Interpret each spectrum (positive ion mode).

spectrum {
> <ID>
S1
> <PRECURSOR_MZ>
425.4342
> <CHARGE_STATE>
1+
95.085 : 25 C7H11+; 97.065 : 13 C6H9O+; 97.101 : 35 C7H13+; 101.060 : 14 C5H9O2+; 103.075 : 49 C5H11O2+; 107.085 : 13 C8H11+;
109.101 : 19 C8H13+; 111.117 : 14 C8H15+; 117.091 : 21 C6H13O2+; 121.101 : 26 C9H13+; 125.096 : 24 C8H13O+; 135.117 : 30 C10H15+;
139.112 : 29 C9H15O+; 149.133 : 26 C11H17+; 153.128 : 25 C10H17O+; 163.148 : 21 C12H19+; 167.143 : 13 C11H19O+; 173.154 : 13 C10H21O2+;
177.164 : 13 C13H21+; 181.159 : 13 C12H21O+; 187.169 : 13 C11H23O2+; 201.185 : 15 C12H25O2+; 215.201 : 17 C13H27O2+; 229.216 : 16 C14H29O2+;
243.232 : 15 C15H31O2+; 257.248 : 13 C16H33O2+; 271.264 : 13 C17H35O2+; 425.436 : 100 precursor
}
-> Tentatively methyl heptacosanoate, CCCCCCCCCCCCCCCCCCCCCCCCCCC(=O)OC or a related isomer (C28H56O2, [M+H]+). RT = 3832 s.
Chance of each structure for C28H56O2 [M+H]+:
  27% methyl heptacosanoate, CCCCCCCCCCCCCCCCCCCCCCCCCCC(=O)OC
  4% ethyl hexacosanoate, CCCCCCCCCCCCCCCCCCCCCCCCCC(=O)OCC
  3% octacosanoate, CCCCCCCCCCCCCCCCCCCCCCCCCCCC(=O)O
  66% something else

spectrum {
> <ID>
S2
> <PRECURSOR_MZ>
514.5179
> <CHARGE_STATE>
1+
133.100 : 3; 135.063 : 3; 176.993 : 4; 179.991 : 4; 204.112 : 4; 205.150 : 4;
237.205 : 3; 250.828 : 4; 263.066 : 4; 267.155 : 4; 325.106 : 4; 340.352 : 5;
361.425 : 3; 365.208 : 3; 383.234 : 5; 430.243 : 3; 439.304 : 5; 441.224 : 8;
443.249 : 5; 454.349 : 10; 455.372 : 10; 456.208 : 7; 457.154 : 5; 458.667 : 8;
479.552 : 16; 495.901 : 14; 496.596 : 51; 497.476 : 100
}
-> Best ion formula, uncertain: C32H68NO3+. A better scan would help confirm this. RT = 3833 s

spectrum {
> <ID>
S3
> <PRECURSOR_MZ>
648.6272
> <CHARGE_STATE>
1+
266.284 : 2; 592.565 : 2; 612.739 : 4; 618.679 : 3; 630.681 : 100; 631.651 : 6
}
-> Ion formula C42H82NO3+; adduct and structure open. A better scan would help confirm this. Much of the strong signal is not assigned to this ion. RT = 3834 s

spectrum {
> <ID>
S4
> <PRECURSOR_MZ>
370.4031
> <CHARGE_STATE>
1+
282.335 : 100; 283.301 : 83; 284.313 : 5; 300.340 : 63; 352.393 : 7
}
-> Ion formula C24H52NO+; adduct and structure open. A better scan would help confirm this. RT = 3837 s

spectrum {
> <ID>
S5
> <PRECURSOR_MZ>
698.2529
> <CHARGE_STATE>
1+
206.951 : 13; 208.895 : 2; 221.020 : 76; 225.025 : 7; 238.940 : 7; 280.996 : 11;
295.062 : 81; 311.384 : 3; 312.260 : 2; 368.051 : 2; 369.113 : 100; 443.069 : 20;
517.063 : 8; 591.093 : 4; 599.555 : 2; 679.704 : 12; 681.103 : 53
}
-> Reads as siloxane background ion. A better scan would help confirm this. RT = 3838 s

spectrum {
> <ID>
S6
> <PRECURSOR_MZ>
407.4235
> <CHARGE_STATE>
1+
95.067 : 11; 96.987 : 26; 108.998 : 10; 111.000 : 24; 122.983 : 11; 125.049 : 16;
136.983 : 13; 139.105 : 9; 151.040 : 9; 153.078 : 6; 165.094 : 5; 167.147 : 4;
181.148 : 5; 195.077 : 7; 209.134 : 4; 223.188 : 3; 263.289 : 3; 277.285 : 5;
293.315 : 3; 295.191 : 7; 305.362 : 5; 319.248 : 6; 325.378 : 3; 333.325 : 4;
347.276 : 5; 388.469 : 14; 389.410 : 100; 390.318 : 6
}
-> Ion formula C28H55O+; adduct and structure open. A better scan would help confirm this. RT = 3839 s

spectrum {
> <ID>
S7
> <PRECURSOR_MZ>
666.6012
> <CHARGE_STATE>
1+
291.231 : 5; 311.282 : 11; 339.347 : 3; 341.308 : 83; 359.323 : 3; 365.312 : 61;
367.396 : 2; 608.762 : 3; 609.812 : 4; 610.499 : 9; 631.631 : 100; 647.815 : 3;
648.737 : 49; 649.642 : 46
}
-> Best ion formula, uncertain: C41H80NO5+. Much of the strong signal is not assigned to this ion. RT = 3840 s

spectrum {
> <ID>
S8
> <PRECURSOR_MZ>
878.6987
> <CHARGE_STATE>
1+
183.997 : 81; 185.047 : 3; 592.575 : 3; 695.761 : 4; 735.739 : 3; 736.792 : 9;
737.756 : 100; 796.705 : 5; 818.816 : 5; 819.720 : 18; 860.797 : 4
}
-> Best ion formula, uncertain: C52H97NO7P+. This ion alone may not settle the call. Much of the strong signal is not assigned to this ion. RT = 3844 s

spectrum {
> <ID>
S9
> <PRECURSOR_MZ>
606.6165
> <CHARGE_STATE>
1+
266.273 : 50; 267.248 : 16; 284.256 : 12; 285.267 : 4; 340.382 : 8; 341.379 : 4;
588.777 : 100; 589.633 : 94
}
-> Ion formula C40H80NO2+; adduct and structure open. A better scan would help confirm this. Much of the strong signal is not assigned to this ion. RT = 3850 s

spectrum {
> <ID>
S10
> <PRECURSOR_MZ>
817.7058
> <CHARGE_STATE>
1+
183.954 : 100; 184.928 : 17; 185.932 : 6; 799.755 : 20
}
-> Best ion formula, uncertain: C47H96N2O6P+. What was isolated is the M+2 isotope of that ion. RT = 3851 s

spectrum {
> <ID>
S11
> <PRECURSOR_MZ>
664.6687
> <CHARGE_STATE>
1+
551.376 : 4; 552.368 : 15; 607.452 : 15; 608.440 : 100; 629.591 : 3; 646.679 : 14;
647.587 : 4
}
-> Reads as inorganic or metal-containing ion. A better scan would help confirm this. RT = 3854 s

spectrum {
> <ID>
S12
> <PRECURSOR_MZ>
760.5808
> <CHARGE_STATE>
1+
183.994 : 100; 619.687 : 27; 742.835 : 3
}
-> Tentatively the lipid PC 34:1 (C42H82NO8P, [M+H]+). A better scan would help confirm this. RT = 3857 s

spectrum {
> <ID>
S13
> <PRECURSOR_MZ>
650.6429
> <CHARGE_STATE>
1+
95.085 : 2; 266.285 : 16 C18H36N+; 268.300 : 15 C18H38N+; 284.295 : 32 C18H38NO+; 302.306 : 7 C18H40NO2+; 366.373 : 3;
614.624 : 7 C42H80NO+; 632.634 : 100 C42H82NO2+; 650.641 : 2 precursor
}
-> Tentatively the lipid Cer 42:1;O2 (C42H83NO3, [M+H]+). RT = 3865 s

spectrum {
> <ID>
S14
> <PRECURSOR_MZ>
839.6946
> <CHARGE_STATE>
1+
146.982 : 30 C2H5NaO4P+; 184.074 : 7; 280.300 : 10 C19H38N+; 281.304 : 6; 292.300 : 50 C20H38N+; 293.304 : 36;
310.311 : 5 C20H40NO+; 311.314 : 3; 634.650 : 8 C42H84NO2+; 656.632 : 100; 657.636 : 20; 659.654 : 7;
661.670 : 4; 780.624 : 51 C44H88NNaO6P+; 781.630 : 12; 839.697 : 4 precursor
}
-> Tentatively the lipid SM 42:0;O2 (C47H97N2O6P, [M+Na]+). RT = 3866 s

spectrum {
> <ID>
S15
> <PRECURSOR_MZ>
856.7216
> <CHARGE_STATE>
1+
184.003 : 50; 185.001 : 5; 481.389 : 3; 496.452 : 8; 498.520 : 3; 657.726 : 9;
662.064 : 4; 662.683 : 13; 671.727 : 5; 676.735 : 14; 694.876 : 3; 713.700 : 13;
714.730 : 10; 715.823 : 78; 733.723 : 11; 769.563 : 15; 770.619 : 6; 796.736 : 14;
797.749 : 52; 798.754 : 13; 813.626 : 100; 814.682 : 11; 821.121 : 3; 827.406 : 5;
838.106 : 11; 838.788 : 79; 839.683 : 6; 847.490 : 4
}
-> Best ion formula, uncertain: C50H98NO9+. A better scan would help confirm this. Much of the strong signal is not assigned to this ion. RT = 3869 s

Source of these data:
Source: Homo sapiens
Instrument: LTQ Orbitrap Velos
Material: Calu-3 2B4 cells
Method: lipidomics, positive mode
Treatment: mock infection
Time: 12 hours
Project: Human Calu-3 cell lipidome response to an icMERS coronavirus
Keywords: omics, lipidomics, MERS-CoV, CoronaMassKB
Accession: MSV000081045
